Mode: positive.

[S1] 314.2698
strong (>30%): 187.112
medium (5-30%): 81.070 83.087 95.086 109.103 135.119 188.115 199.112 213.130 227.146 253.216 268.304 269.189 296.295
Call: Small ions: 95.086 C7H11+, 81.070 C6H9+. Formula: undetermined. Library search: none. Eluted at 5.2 min.

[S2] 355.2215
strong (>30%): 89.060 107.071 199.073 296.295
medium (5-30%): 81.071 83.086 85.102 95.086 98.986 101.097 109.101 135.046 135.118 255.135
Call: Small ions: 109.101 C8H13+, 107.071 C4H11O3+, 101.097 C6H13O+, 95.086 C7H11+, 89.060 C4H9O2+, 85.102 C6H13+, 83.086 C6H11+, 81.071 C6H9+. Formula: undetermined. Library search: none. Eluted at 5.3 min.

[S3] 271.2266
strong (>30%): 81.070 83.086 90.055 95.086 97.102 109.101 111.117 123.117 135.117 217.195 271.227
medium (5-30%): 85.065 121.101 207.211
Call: Ion C16H31O3+, likely [M+H]+ of C16H30O3; structure open. Estimated probability 0.88. Eluted at 5.2 min.
Annotated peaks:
- m/z 81.070 C6H9+
- m/z 83.086 C6H11+
- m/z 85.065 C5H9O+
- m/z 95.086 C7H11+
- m/z 97.102 C7H13+
- m/z 109.101 C8H13+
- m/z 111.117 C8H15+
- m/z 121.101 C9H13+
- m/z 123.117 C9H15+
- m/z 135.117 C10H15+
- m/z 207.211 C15H27+ (CH2O2 + H2O lost)
- m/z 217.195 C16H25+ (3 H2O lost)
- m/z 271.227 C16H31O3+ (precursor)

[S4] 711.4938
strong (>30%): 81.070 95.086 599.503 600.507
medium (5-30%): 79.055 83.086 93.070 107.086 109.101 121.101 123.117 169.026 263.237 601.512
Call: Ion C40H72O8P+, likely [M+H]+ of C40H71O8P; structure open. Likely class: Glycerophospholipids. Estimated probability 0.90. Eluted at 5.3 min.
Candidates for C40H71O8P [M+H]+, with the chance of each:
- CCCCCC=CCC=CCCCCCCCC(=O)OCC(COP(=O)(O)OC)OC(=O)CCCCCCCC=CCC=CCCCCC 0.30
- other 0.70
Annotated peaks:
- m/z 79.055 C6H7+
- m/z 81.070 C6H9+
- m/z 83.086 C6H11+
- m/z 93.070 C7H9+
- m/z 95.086 C7H11+
- m/z 107.086 C8H11+
- m/z 109.101 C8H13+
- m/z 121.101 C9H13+
- m/z 123.117 C9H15+
- m/z 169.026 C4H10O5P+
- m/z 263.237 C18H31O+
- m/z 599.503 C39H67O4+

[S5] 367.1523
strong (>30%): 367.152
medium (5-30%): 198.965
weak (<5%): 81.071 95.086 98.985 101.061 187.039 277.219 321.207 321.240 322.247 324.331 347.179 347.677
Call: Small ions: 95.086 C7H11+. Formula: undetermined. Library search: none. Eluted at 5.1 min.

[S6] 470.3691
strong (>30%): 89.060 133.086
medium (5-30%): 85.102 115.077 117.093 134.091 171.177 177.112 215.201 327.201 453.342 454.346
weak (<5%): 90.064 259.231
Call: [M+NH4]+ of C23H48O8; best candidate, uncertain: CCCCCCCCCOCCOCCOCCOCCOCCOCCOCCO. Likely class: Organooxygen compounds. Estimated probability 0.62. Eluted at 5.1 min.
Candidates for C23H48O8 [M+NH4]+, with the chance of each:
- CCCCCCCCCOCCOCCOCCOCCOCCOCCOCCO 0.62
- other 0.38
Annotated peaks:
- m/z 85.102 C6H13+
- m/z 89.060 C4H9O2+
- m/z 133.086 C6H13O3+
- m/z 177.112 C8H17O4+
- m/z 215.201 C13H27O2+
- m/z 327.201 C14H31O8+
- m/z 453.342 C23H49O8+ (NH3 lost)

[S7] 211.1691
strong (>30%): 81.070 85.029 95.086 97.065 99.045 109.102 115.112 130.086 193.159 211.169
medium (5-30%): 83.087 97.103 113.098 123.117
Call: Ion C13H23O2+, likely [M+H]+ of C13H22O2; structure open. Estimated probability 0.77. Eluted at 5.1 min.
Annotated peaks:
- m/z 81.070 C6H9+
- m/z 85.029 C4H5O2+
- m/z 95.086 C7H11+
- m/z 97.065 C6H9O+
- m/z 99.045 C5H7O2+
- m/z 109.102 C8H13+
- m/z 115.112 C7H15O+ (C6H8O lost)
- m/z 123.117 C9H15+ (C4H8O2 lost)
- m/z 193.159 C13H21O+ (H2O lost)
- m/z 211.169 C13H23O2+ (precursor)

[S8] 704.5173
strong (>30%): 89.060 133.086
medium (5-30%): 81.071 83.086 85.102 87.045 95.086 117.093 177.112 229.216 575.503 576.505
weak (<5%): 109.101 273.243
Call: [M+NH4]+ of C34H70O13; a weak lead is CCCCCCCCCCOCCOCCOCCOCCOCCOCCOCCOCCOCCOCCOCCOCCO or something close to it. Estimated probability 0.52. Eluted at 5.2 min.
Candidates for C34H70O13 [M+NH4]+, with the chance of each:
- CCCCCCCCCCOCCOCCOCCOCCOCCOCCOCCOCCOCCOCCOCCOCCO 0.52
- other 0.48
Annotated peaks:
- m/z 81.071 C6H9+
- m/z 83.086 C6H11+
- m/z 85.102 C6H13+
- m/z 87.045 C4H7O2+
- m/z 89.060 C4H9O2+
- m/z 95.086 C7H11+
- m/z 109.101 C8H13+
- m/z 133.086 C6H13O3+
- m/z 177.112 C8H17O4+
- m/z 229.216 C14H29O2+
- m/z 273.243 C16H33O3+

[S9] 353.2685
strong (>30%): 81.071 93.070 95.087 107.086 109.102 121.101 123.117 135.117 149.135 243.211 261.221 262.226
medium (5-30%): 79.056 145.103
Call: Ion formula probably C21H37O4+. A better scan would help confirm this. Eluted at 5.1 min.

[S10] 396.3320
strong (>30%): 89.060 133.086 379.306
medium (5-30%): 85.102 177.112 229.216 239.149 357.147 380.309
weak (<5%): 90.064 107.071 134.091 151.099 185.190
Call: [M+NH4]+ of C20H42O6; a weak lead is 2-[2-[2-[2-(2-decoxyethoxy)ethoxy]ethoxy]ethoxy]ethanol, CCCCCCCCCCOCCOCCOCCOCCOCCO or something close to it. Likely class: Organooxygen compounds. Estimated probability 0.51. Eluted at 5.3 min.
Candidates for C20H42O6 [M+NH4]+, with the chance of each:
- 2-[2-[2-[2-(2-decoxyethoxy)ethoxy]ethoxy]ethoxy]ethanol, CCCCCCCCCCOCCOCCOCCOCCOCCO 0.51
- CCCCC(C)CCCCOCCOCCOCCOCCOCCO 0.06
- CCCCCCC(C)CCOCCOCCOCCOCCOCCO 0.05
- CC(C)CCCCCCCOCCOCCOCCOCCOCCO 0.04
- CCCCCC(C)CCCOCCOCCOCCOCCOCCO 0.04
- other 0.30
Annotated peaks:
- m/z 85.102 C6H13+
- m/z 89.060 C4H9O2+
- m/z 133.086 C6H13O3+
- m/z 177.112 C8H17O4+
- m/z 239.149 C10H23O6+
- m/z 379.306 C20H43O6+ (NH3 lost)

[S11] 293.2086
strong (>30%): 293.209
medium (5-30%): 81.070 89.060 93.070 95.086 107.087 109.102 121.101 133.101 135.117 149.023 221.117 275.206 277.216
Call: Small ions: 109.102 C8H13+, 95.086 C7H11+, 93.070 C7H9+, 89.060 C4H9O2+, 81.070 C6H9+. Formula: undetermined. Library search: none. Eluted at 5.3 min.

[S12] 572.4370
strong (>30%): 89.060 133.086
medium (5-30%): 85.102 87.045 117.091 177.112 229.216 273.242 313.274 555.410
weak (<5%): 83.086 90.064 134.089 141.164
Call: [M+NH4]+ of C28H58O10; a weak lead is CCCCCCCCCCOCCOCCOCCOCCOCCOCCOCCOCCOCCO or something close to it. Likely class: Organooxygen compounds. Estimated probability 0.51. Eluted at 5.2 min.
Candidates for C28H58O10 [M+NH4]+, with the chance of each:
- CCCCCCCCCCOCCOCCOCCOCCOCCOCCOCCOCCOCCO 0.51
- CC(C)CCCCCCCOCCOCCOCCOCCOCCOCCOCCOCCOCCO 0.04
- other 0.45
Annotated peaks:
- m/z 83.086 C6H11+
- m/z 85.102 C6H13+
- m/z 87.045 C4H7O2+
- m/z 89.060 C4H9O2+
- m/z 117.091 C6H13O2+
- m/z 133.086 C6H13O3+
- m/z 177.112 C8H17O4+
- m/z 229.216 C14H29O2+
- m/z 273.242 C16H33O3+
- m/z 313.274 C19H37O3+
- m/z 555.410 C28H59O10+ (NH3 lost)

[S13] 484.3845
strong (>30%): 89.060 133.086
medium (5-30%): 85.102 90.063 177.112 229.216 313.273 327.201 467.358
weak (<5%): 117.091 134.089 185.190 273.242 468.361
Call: [M+NH4]+ of C24H50O8; a weak lead is CCCCCCCCCCOCCOCCOCCOCCOCCOCCOCCO or something close to it. Likely class: Organooxygen compounds. Estimated probability 0.65. Eluted at 5.2 min.
Candidates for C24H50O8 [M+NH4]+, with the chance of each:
- CCCCCCCCCCOCCOCCOCCOCCOCCOCCOCCO 0.65
- other 0.35
Annotated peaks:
- m/z 85.102 C6H13+
- m/z 89.060 C4H9O2+
- m/z 117.091 C6H13O2+
- m/z 133.086 C6H13O3+
- m/z 177.112 C8H17O4+
- m/z 185.190 C12H25O+
- m/z 229.216 C14H29O2+
- m/z 467.358 C24H51O8+ (NH3 lost)

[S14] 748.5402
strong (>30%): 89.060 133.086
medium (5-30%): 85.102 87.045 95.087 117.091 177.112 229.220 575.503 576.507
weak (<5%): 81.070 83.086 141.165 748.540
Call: Ion formula probably C36H78NO14+. Estimated probability 0.56. Eluted at 5.2 min.
Candidates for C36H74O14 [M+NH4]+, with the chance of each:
- CCCCCCCCCCOCCOCCOCCOCCOCCOCCOCCOCCOCCOCCOCCOCCOCCO 0.34
- other 0.66
Annotated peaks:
- m/z 81.070 C6H9+
- m/z 83.086 C6H11+
- m/z 85.102 C6H13+
- m/z 87.045 C4H7O2+
- m/z 89.060 C4H9O2+
- m/z 117.091 C6H13O2+
- m/z 133.086 C6H13O3+
- m/z 177.112 C8H17O4+
- m/z 748.540 C36H78NO14+ (precursor)

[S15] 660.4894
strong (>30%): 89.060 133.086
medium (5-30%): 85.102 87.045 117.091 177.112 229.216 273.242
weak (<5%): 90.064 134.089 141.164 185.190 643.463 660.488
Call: [M+NH4]+ of C32H66O12; a weak lead is CCCCCCCCCCOCCOCCOCCOCCOCCOCCOCCOCCOCCOCCOCCO or something close to it. Likely class: Organooxygen compounds. Estimated probability 0.59. Eluted at 5.2 min.
Candidates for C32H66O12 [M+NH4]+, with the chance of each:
- CCCCCCCCCCOCCOCCOCCOCCOCCOCCOCCOCCOCCOCCOCCO 0.59
- other 0.41
Annotated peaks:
- m/z 85.102 C6H13+
- m/z 87.045 C4H7O2+
- m/z 89.060 C4H9O2+
- m/z 117.091 C6H13O2+
- m/z 133.086 C6H13O3+
- m/z 141.164 C10H21+
- m/z 177.112 C8H17O4+
- m/z 229.216 C14H29O2+
- m/z 273.242 C16H33O3+
- m/z 643.463 C32H67O12+ (NH3 lost)
- m/z 660.488 C32H70NO12+ (precursor)

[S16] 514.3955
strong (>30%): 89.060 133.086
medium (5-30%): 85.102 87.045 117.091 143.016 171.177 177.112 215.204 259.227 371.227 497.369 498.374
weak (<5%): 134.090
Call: [M+NH4]+ of C25H52O9; best candidate, uncertain: CCCCCCCCCOCCOCCOCCOCCOCCOCCOCCOCCO. Likely class: Organooxygen compounds. Estimated probability 0.64. Eluted at 5.1 min.
Candidates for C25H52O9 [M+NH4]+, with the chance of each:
- CCCCCCCCCOCCOCCOCCOCCOCCOCCOCCOCCO 0.64
- other 0.36
Annotated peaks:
- m/z 85.102 C6H13+
- m/z 87.045 C4H7O2+
- m/z 89.060 C4H9O2+
- m/z 117.091 C6H13O2+
- m/z 133.086 C6H13O3+
- m/z 177.112 C8H17O4+
- m/z 259.227 C15H31O3+
- m/z 371.227 C16H35O9+
- m/z 497.369 C25H53O9+ (NH3 lost)

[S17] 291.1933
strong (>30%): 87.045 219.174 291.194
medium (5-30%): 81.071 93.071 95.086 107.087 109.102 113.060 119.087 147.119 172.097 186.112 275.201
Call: Small ions: 113.060 C6H9O2+, 109.102 C8H13+, 95.086 C7H11+, 81.071 C6H9+. Formula: undetermined. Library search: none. Eluted at 5.2 min.

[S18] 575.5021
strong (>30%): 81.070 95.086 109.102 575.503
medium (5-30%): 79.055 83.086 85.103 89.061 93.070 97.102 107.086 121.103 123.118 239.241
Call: Ion formula probably C37H67O4+. A better scan would help confirm this. Estimated probability 0.79. Eluted at 5.2 min.
Annotated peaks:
- m/z 79.055 C6H7+
- m/z 81.070 C6H9+
- m/z 83.086 C6H11+
- m/z 93.070 C7H9+
- m/z 95.086 C7H11+
- m/z 97.102 C7H13+
- m/z 107.086 C8H11+
- m/z 109.102 C8H13+
- m/z 575.503 C37H67O4+ (precursor)

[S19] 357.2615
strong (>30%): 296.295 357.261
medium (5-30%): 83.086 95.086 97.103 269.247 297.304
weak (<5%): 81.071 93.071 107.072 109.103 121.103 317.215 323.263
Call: Composition C18H38NaO5+; not identified further. Another ion of the same compound would help confirm this. Eluted at 5.3 min.

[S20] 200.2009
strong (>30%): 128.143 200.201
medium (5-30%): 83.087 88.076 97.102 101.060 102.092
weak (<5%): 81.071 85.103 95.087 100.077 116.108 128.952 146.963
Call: Ion C12H26NO+, likely [M+H]+ of C12H25NO; structure open. Estimated probability 0.86. Eluted at 5.1 min.
Candidates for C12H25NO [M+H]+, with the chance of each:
- Dodecanamide, CCCCCCCCCCCC(N)=O 0.15
- other 0.85
Annotated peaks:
- m/z 88.076 C4H10NO+
- m/z 95.087 C7H11+
- m/z 97.102 C7H13+
- m/z 100.077 C5H10NO+
- m/z 102.092 C5H12NO+ (C7H14 lost)
- m/z 116.108 C6H14NO+ (C6H12 lost)
- m/z 128.143 C8H18N+ (C4H8O lost)
- m/z 200.201 C12H26NO+ (precursor)

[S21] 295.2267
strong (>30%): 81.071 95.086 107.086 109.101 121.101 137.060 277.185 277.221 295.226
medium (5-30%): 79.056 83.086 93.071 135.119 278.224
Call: Small ions: 121.101 C9H13+, 109.101 C8H13+, 107.086 C8H11+, 95.086 C7H11+, 83.086 C6H11+, 81.071 C6H9+. Formula: undetermined. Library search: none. Eluted at 5.1 min.

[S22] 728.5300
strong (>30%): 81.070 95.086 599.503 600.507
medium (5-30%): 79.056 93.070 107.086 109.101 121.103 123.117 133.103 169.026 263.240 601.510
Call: Small ions: 123.117 C9H15+, 109.101 C8H13+, 107.086 C8H11+, 95.086 C7H11+, 93.070 C7H9+, 81.070 C6H9+. Formula: undetermined. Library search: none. Eluted at 5.1 min.

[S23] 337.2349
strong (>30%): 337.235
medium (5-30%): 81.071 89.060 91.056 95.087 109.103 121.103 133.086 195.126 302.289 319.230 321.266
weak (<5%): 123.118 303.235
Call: Ion formula probably C18H34NaO4+. A better scan would help confirm this. Eluted at 5.1 min.

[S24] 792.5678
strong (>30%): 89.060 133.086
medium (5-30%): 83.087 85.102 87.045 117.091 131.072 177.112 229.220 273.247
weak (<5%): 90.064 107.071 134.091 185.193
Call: [M+NH4]+ of C38H78O15; a weak lead is CCCCCCCCCCOCCOCCOCCOCCOCCOCCOCCOCCOCCOCCOCCOCCOCCOCCO or something close to it. Likely class: Organooxygen compounds. Estimated probability 0.69. Eluted at 5.2 min.
Candidates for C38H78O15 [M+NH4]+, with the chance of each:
- CCCCCCCCCCOCCOCCOCCOCCOCCOCCOCCOCCOCCOCCOCCOCCOCCOCCO 0.69
- other 0.31
Annotated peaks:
- m/z 85.102 C6H13+
- m/z 87.045 C4H7O2+
- m/z 89.060 C4H9O2+
- m/z 117.091 C6H13O2+
- m/z 133.086 C6H13O3+
- m/z 177.112 C8H17O4+

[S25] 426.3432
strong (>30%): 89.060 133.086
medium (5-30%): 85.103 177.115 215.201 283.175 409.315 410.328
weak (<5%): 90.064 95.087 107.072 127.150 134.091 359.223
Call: [M+NH4]+ of C21H44O7; best candidate, uncertain: CCCCCCCCCOCCOCCOCCOCCOCCOCCO. A better scan would help confirm this. Estimated probability 0.59. Eluted at 5.1 min.
Candidates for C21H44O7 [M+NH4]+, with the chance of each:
- CCCCCCCCCOCCOCCOCCOCCOCCOCCO 0.59
- other 0.41
Annotated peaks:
- m/z 89.060 C4H9O2+
- m/z 133.086 C6H13O3+
- m/z 177.115 C11H15NO+•
- m/z 215.201 C13H27O2+
- m/z 283.175 C12H27O7+

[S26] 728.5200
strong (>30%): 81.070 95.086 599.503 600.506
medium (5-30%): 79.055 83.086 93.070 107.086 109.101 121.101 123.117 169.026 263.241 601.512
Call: Likely CCCCCC=CCC=CCCCCCCCC(=O)OCC(COP(=O)(O)OC)OC(=O)CCCCCCCC=CCC=CCCCCC or a close isomer (C40H71O8P, [M+NH4]+). Estimated probability 0.72. Eluted at 5.3 min.
Candidates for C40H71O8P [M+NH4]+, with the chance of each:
- CCCCCC=CCC=CCCCCCCCC(=O)OCC(COP(=O)(O)OC)OC(=O)CCCCCCCC=CCC=CCCCCC 0.72
- CCC=CCC=CCC=CCCCCCCCCCC(=O)OC(COC(=O)CCCCCCCC=CCCCCCC)COP(=O)(O)OC 0.03
- other 0.25
Annotated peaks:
- m/z 79.055 C6H7+
- m/z 81.070 C6H9+
- m/z 83.086 C6H11+
- m/z 93.070 C7H9+
- m/z 95.086 C7H11+
- m/z 107.086 C8H11+
- m/z 109.101 C8H13+
- m/z 121.101 C9H13+
- m/z 123.117 C9H15+
- m/z 169.026 C4H10O5P+
- m/z 599.503 C39H67O4+

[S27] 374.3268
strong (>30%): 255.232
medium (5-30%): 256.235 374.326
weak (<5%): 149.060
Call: Likely bis(2-hydroxyethyl)-methyl-(2-tetradecanoyloxyethyl)azanium, CCCCCCCCCCCCCC(=O)OCC[N+](C)(CCO)CCO or a close isomer (C21H44NO4, [M]+). Estimated probability 0.73. Eluted at 5.1 min.
Candidates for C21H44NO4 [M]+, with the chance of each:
- bis(2-hydroxyethyl)-methyl-(2-tetradecanoyloxyethyl)azanium, CCCCCCCCCCCCCC(=O)OCC[N+](C)(CCO)CCO 0.73
- other 0.27
Annotated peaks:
- m/z 255.232 C16H31O2+
- m/z 374.326 C21H44NO4+ (precursor)

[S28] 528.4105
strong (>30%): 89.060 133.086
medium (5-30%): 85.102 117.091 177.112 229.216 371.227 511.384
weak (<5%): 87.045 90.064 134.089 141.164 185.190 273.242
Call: [M+NH4]+ of C26H54O9; a weak lead is CCCCCCCCCCOCCOCCOCCOCCOCCOCCOCCOCCO or something close to it. Likely class: Organooxygen compounds. Estimated probability 0.69. Eluted at 5.2 min.
Candidates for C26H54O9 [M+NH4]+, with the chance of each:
- CCCCCCCCCCOCCOCCOCCOCCOCCOCCOCCOCCO 0.69
- other 0.31
Annotated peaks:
- m/z 85.102 C6H13+
- m/z 87.045 C4H7O2+
- m/z 89.060 C4H9O2+
- m/z 117.091 C6H13O2+
- m/z 133.086 C6H13O3+
- m/z 177.112 C8H17O4+
- m/z 185.190 C12H25O+
- m/z 229.216 C14H29O2+
- m/z 273.242 C16H33O3+
- m/z 371.227 C16H35O9+
- m/z 511.384 C26H55O9+ (NH3 lost)

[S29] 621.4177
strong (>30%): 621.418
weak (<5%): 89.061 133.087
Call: Composition C30H62NaO11+; not identified further. Another ion of the same compound would help confirm this. Eluted at 5.2 min.

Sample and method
Source: Zea mays
Mass spectrometer: Q-Exactive
Sample: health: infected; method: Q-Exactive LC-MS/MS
Title: 3D-Maize I
Keywords: Maize, Metabolomics, LC-MS/MS
Accession: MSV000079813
